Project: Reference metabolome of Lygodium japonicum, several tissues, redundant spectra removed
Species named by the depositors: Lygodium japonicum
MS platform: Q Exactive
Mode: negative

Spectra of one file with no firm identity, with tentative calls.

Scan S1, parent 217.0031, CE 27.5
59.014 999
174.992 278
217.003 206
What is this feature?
Ranked ion formulas (unconfirmed): C4H11O6P2-, score 0.10. Mass differences fit C2H2O to 174.992. Fragments with one fitting formula: 59.014 C2H3O2-.

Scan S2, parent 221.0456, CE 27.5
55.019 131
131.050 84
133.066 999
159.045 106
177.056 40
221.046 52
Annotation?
Likely 2-Succinylbenzoate, O=C(O)CCC(=O)c1ccccc1C(=O)O (C11H10O5, [M-H]-). Class: Organooxygen compounds. (p = 0.74).
Fragment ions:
- 55.019 C3H3O-
- 131.050 C9H7O-
- 133.066 C9H9O-
- 159.045 C10H7O2-
- 177.056 C10H9O3-
- 221.046 C11H9O5- precursor
Candidates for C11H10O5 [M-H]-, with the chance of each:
- 2-Succinylbenzoate, O=C(O)CCC(=O)c1ccccc1C(=O)O 74%
- none of these 26%

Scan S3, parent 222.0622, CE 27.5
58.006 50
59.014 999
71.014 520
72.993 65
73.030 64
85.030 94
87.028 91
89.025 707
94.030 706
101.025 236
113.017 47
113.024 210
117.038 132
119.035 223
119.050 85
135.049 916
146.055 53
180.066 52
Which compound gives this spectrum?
C7H12NO7-; most likely C7H13NO7 as [M-H]-. No structure assigned. (p = 0.83).
Fragment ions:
- 59.014 C2H3O2-
- 71.014 C3H3O2-
- 72.993 C2HO3-
- 73.030 C3H5O2-
- 85.030 C4H5O2-
- 89.025 C3H5O3-
- 94.030 C5H4NO-
- 101.025 C4H5O3-
- 113.024 C5H5O3-
- 119.035 C4H7O4-
Candidates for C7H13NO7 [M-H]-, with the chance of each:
- NC(=O)OC1OC(CO)C(O)C(O)C1O 18%
- NC(=O)OC1C(O)C(O)OC(CO)C1O 6%
- [2,4,5-trihydroxy-6-(hydroxymethyl)oxan-3-yl] carbamate, NC(=O)OC1C(O)OC(CO)C(O)C1O 3%
- none of these 73%

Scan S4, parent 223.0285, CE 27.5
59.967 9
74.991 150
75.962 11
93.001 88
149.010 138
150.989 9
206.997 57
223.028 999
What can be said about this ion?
Ranked ion formulas (unconfirmed): C7H11O6S-, score 0.82. Top candidate: [M-H]- of C7H12O6S. Assuming C7H11O6S-: main product ions: 206.997 C6H7O6S-, 149.010 C4H5O6-, 93.001 C2H5O2S-, 74.991 C2H3OS-.

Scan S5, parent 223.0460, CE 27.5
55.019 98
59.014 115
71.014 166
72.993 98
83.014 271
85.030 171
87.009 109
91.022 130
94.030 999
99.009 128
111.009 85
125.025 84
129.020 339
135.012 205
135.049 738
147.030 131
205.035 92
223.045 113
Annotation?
C7H11O8-; most likely C7H12O8 as [M-H]-. No structure assigned. Some main peaks are unassigned, so the spectrum may be mixed.

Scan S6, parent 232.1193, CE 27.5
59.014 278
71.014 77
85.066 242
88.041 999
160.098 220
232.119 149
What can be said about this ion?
C10H18NO5-; most likely C10H19NO5 as [M-H]-. No structure assigned. (p = 0.99).
Fragment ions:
- 59.014 C2H3O2-
- 71.014 C3H3O2-
- 85.066 C5H9O-
- 88.041 C3H6NO2-
- 160.098 C7H14NO3-
- 232.119 C10H18NO5- precursor
Candidates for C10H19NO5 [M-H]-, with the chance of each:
- CC(C)(CCO)C(O)C(=O)NCCC(=O)O 24%
- CC(O)C(C)(C)C(O)C(=O)NCCC(=O)O 5%
- CCC(C)(CO)C(O)C(=O)NCCC(=O)O (in silico) 5%
- none of these 66%

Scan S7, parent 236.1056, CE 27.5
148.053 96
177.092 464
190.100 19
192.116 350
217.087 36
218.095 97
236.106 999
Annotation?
Mass differences fit H2O to 218.095, CO2 to 192.116.

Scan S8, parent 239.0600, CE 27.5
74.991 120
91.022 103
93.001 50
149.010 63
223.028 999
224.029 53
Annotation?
Ranked ion formulas (unconfirmed): C8H15O6S-, score 0.54. Top candidate: [M-H]- of C8H16O6S. Assuming C8H15O6S-: peaks explained: 223.028 C7H11O6S-, 149.010 C4H5O6-, 93.001 C2H5O2S-, 91.022 C3H7OS-, 74.991 C2H3OS-.

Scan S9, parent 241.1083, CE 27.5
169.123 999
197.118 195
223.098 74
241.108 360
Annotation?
Tentatively the lipid FA 12:3;O3 (C12H18O5, [M-H]-). (p = 0.76).
Fragment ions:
- 169.123 C10H17O2-
- 197.118 C11H17O3-
- 223.098 C12H15O4-
- 241.108 C12H17O5- precursor

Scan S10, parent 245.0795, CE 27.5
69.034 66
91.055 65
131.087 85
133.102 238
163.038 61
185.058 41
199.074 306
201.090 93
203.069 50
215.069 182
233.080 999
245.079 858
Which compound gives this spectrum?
Ranked ion formulas (unconfirmed): C7H18O7P-, score 0.61. Assuming C7H18O7P-: fragment formulas: 215.069 C6H16O6P-, 203.069 C5H16O6P-, 201.090 C6H18O5P-, 199.074 C6H16O5P-, 185.058 C5H14O5P-, 91.055 C7H7-, 69.034 C4H5O-. Mass differences fit CH2O to 215.069, CH2O2 to 199.074.

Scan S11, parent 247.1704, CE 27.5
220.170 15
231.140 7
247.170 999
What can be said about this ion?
Composition C16H23O2-; not identified further.

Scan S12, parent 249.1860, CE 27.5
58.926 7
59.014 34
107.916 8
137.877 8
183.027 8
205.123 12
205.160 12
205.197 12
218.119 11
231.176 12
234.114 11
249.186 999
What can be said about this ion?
Tentatively the lipid FA 16:3 (C16H26O2, [M-H]-). (p = 0.54).
Fragment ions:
- 59.014 C2H3O2-
- 205.123 C13H17O2-
- 205.160 C14H21O-
- 205.197 C15H25-
- 231.176 C16H23O-
- 249.186 C16H25O2- precursor

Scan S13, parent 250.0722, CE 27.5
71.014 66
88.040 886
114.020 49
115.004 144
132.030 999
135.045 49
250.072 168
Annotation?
Likely Phenylacetylaspartic acid, O=C(O)CC(NC(=O)Cc1ccccc1)C(=O)O (C12H13NO5, [M-H]-). Class: Carboxylic acids and derivatives. (p = 0.85).
Fragment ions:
- 71.014 C3H3O2-
- 88.040 C3H6NO2-
- 114.020 C4H4NO3-
- 115.004 C4H3O4- from *C(CC(=O)O)C(=O)O
- 132.030 C4H6NO4- from *NC(CC(=O)O)C(=O)O
- 135.045 C8H7O2-
- 250.072 C12H12NO5- precursor
Candidates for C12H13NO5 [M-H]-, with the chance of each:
- Phenylacetylaspartic acid, O=C(O)CC(NC(=O)Cc1ccccc1)C(=O)O 85%
- none of these 15%

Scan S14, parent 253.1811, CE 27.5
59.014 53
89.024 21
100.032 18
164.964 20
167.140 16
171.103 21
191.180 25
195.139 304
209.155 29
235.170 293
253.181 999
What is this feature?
C15H25O3-; most likely C15H26O3 as [M-H]-. No structure assigned. Class: Fatty Acyls. (p = 0.94).
Fragment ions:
- 59.014 C2H3O2-
- 89.024 C3H5O3-
- 171.103 C9H15O3-
- 191.180 C14H23-
- 195.139 C12H19O2-
- 209.155 C13H21O2-
- 235.170 C15H23O2-
- 253.181 C15H25O3- precursor

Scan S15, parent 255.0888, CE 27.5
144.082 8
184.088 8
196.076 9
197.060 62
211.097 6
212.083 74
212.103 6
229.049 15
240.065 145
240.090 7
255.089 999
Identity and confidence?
Likely Lumiflavin, Cc1cc2nc3c(O)nc(=O)nc-3n(C)c2cc1C (C13H12N4O2, [M-H]-). Class: Pteridines and derivatives. (p = 0.73).
Fragment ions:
- 144.082 C10H10N-
- 184.088 C11H10N3-
- 197.060 C11H7N3O-•
- 212.083 C12H10N3O-
- 240.065 C12H8N4O2-•
- 255.089 C13H11N4O2- precursor
Candidates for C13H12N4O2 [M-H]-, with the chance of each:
- Lumiflavin, Cc1cc2nc3c(O)nc(=O)nc-3n(C)c2cc1C 73%
- 1,7,8-trimethylbenzo[g]pteridine-2,4-dione, Cc1cc2nc3c(=O)[nH]c(=O)n(C)c3nc2cc1C 6%
- none of these 21%
